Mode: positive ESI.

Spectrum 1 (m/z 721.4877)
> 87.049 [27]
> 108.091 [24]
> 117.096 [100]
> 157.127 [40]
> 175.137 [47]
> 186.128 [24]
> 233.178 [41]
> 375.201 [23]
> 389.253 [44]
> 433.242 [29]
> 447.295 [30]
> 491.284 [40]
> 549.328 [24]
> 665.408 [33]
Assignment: Best ion formula, uncertain: C39H70NaO10+. The call may need more than this one scan. RT 8.6 min.

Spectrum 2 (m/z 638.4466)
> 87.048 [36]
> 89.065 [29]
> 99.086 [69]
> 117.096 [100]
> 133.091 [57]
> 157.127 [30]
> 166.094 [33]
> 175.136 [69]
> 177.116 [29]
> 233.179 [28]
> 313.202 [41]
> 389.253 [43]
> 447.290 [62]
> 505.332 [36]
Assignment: No formula scored well. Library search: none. RT 8.7 min.

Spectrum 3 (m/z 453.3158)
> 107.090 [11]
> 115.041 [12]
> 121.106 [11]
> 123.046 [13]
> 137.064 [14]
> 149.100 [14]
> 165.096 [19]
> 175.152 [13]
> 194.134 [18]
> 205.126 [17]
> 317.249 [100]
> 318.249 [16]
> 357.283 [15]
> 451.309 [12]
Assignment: Ranked ion formulas (unconfirmed): C25H45N2O3S+, score 0.12. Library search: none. RT 7.0 min.

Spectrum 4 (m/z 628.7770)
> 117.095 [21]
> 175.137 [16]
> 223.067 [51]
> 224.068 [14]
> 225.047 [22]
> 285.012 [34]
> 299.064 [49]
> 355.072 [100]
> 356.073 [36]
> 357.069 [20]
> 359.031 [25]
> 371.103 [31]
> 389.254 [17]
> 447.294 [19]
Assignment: Likely siloxane background ion. Confidence 0.95. RT 9.0 min.

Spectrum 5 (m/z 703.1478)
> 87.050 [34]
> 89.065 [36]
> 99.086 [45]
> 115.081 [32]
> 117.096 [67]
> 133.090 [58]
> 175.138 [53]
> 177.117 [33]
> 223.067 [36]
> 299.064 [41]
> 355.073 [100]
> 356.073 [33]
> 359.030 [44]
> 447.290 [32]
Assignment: Likely siloxane background ion. This scan alone may not settle the call. Confidence 0.93. RT 9.4 min.

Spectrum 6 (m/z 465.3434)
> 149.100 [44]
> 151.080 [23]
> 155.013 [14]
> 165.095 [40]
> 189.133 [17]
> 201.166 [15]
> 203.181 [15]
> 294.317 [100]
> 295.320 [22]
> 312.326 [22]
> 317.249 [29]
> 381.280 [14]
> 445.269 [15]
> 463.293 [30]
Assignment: No formula scored well. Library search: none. RT 7.4 min.

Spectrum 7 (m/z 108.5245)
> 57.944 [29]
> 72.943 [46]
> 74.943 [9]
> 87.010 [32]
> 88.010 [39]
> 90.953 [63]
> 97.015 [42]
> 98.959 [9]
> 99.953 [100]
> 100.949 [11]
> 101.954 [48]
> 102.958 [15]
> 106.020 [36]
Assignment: Likely inorganic or metal-containing ion. Confidence 0.80. RT 12.4 min.

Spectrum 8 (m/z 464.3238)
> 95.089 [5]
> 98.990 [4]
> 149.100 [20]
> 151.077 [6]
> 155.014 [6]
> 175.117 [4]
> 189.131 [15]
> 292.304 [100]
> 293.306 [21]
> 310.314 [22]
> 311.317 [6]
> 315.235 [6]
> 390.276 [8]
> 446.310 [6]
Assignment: Ranked ion formulas (unconfirmed): C27H46NO3S+, score 0.26. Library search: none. RT 6.9 min.

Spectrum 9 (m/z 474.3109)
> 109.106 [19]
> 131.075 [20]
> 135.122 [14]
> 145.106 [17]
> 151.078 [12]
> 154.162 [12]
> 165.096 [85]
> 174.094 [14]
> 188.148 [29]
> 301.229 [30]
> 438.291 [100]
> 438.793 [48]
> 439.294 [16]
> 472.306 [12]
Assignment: Losses from the precursor: 2 H2O to 438.291. No formula scored well. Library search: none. RT 7.2 min.

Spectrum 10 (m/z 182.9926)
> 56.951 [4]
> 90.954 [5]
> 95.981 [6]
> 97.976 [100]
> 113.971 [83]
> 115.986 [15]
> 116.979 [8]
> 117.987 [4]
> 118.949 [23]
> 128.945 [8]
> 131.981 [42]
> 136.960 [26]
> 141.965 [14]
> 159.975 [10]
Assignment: Likely inorganic or metal-containing ion. Confidence 0.80. RT 12.5 min.

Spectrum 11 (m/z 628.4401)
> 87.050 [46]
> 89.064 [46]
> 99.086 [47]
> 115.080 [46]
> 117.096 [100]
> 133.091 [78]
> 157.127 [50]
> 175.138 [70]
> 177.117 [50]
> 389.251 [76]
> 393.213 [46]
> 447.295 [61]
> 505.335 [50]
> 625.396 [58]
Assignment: Likely siloxane background ion. This scan alone may not settle the call. Confidence 0.93. RT 9.0 min.

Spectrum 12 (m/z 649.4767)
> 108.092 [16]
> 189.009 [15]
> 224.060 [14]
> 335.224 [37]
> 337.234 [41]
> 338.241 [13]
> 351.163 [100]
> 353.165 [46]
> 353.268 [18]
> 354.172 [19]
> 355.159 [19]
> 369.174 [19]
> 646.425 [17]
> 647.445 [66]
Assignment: Best ion formula, uncertain: C40H66NaO5+. This ion alone may not settle the call. RT 7.2 min.

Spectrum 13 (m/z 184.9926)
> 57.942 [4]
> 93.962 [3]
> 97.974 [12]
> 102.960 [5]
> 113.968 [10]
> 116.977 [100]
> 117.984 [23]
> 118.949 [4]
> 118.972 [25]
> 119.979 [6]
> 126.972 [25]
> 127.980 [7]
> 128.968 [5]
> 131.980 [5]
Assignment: Likely inorganic or metal-containing ion. Confidence 0.80. RT 12.4 min.

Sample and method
Organism: Mus musculus
MS platform: impact
Health: Chagas disease (infected)
Material: feces
Treatment: Trypanosoma cruzi infection (CL+Luc)
Time: day 28 post-infection
Infection phase: post
Extract: 50% methanol
Latitude and longitude as deposited: 32.84 N, 117.26 W
Method: LC-MS C18 positive ESI, maXis Impact
Accession: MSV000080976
